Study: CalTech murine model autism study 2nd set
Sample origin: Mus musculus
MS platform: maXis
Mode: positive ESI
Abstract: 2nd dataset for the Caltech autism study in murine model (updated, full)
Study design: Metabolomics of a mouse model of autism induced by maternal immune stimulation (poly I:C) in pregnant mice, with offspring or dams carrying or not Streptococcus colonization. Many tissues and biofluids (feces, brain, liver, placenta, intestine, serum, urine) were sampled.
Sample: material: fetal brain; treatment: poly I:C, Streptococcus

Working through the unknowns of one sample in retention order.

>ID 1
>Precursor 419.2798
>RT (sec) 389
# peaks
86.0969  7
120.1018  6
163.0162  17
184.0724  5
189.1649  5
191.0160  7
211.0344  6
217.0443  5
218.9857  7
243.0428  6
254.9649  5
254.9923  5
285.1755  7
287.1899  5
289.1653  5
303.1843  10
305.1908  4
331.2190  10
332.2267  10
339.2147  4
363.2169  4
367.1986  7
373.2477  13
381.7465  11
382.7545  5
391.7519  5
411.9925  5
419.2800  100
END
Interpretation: Losses from the precursor: C4H8 to 363.2169. By mass alone: 120.1018 C5H14NO2+, 86.0969 C5H12N+. No formula scored well. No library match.

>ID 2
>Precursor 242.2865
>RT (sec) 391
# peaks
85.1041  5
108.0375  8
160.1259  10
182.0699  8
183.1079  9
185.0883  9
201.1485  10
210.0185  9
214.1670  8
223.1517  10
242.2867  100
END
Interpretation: Ion formula probably C16H36N+. A better scan would help confirm this.

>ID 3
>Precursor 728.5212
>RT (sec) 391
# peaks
86.0972  4 [C5H12N+]
125.0009  6
146.9834  26 [C2H5NaO4P+]
184.0747  100
478.3338  3
523.4752  15
524.4778  5
545.4584  14
669.4497  16 [C35H67NaO8P+ (C3H9N lost)]
670.4556  5
726.0261  5
728.5208  56 [C38H76NNaO8P+ (precursor)]
END
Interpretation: Ion formula probably C38H76NNaO8P+.

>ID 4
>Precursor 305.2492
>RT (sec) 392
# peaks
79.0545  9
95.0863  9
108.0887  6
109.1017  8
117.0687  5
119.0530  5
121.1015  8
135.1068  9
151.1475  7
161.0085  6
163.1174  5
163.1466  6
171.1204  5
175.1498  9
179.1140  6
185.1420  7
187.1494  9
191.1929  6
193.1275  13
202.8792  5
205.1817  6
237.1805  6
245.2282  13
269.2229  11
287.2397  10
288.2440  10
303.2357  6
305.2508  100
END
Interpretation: Ion formula probably C20H33O2+.

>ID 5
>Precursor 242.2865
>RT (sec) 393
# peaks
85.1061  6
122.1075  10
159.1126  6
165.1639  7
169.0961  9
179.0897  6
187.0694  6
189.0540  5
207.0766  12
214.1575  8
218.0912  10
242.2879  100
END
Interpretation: Ion formula probably C16H36N+. A better scan would help confirm this.

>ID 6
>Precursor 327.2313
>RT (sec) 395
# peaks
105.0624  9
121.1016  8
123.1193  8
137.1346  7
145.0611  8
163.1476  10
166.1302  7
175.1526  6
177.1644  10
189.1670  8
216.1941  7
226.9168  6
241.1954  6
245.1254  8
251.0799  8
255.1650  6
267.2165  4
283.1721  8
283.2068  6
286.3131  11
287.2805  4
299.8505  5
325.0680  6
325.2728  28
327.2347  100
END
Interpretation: The ion is C20H32NaO2+. Another ion of the same compound would help confirm this.

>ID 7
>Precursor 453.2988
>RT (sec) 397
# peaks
112.9992  13 [CH6O4P+]
169.0282  72
170.0362  3
171.0320  4
184.0715  3
187.0387  9
241.0771  3
302.8905  3
303.9188  3
341.1839  3
341.2374  4
341.3076  100 [C21H41O3+ (CH5O4P lost)]
342.3109  8
362.2285  4
411.2217  3
435.2902  44 [C22H44O6P+ (H2O lost)]
436.2915  4
END
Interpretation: [M+H]+ of C22H45O7P; a weak lead is CCCCCCCCCCCCCCCCCC(=O)OCC(O)COP(=O)(O)OC or something close to it.
Possible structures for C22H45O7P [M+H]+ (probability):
36% CCCCCCCCCCCCCCCCCC(=O)OCC(O)COP(=O)(O)OC
3% CCCCCCCCCCCCCCCCCC(=O)OC(CO)COP(=O)(O)OC (in silico)
61% not listed

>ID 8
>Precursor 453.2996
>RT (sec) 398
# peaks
95.0857  5 [C7H11+]
97.1005  6 [C7H13+]
109.0980  5
112.9981  21
149.0262  5
160.0254  5
169.0007  10
169.0280  76
170.0341  10
171.0724  4
187.0375  18 [C4H12O6P+]
188.0399  5
203.1384  6
277.2574  6 [C19H33O+ (C3H13O6P lost)]
285.2898  5
286.2823  5
312.1789  4
341.3080  100 [C21H41O3+ (CH5O4P lost)]
342.3116  21
343.1955  10
361.2014  12
392.2169  5
404.2484  5
433.1746  7
435.2928  67 [C22H44O6P+ (H2O lost)]
436.2903  18
437.3096  7
451.2674  4
END
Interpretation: [M+H]+ of C22H45O7P; a weak lead is CCCCCCCCCCCCCCCCCC(=O)OCC(O)COP(=O)(O)OC or something close to it. A better scan would help confirm this.
Possible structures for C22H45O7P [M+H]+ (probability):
66% CCCCCCCCCCCCCCCCCC(=O)OCC(O)COP(=O)(O)OC
34% not listed
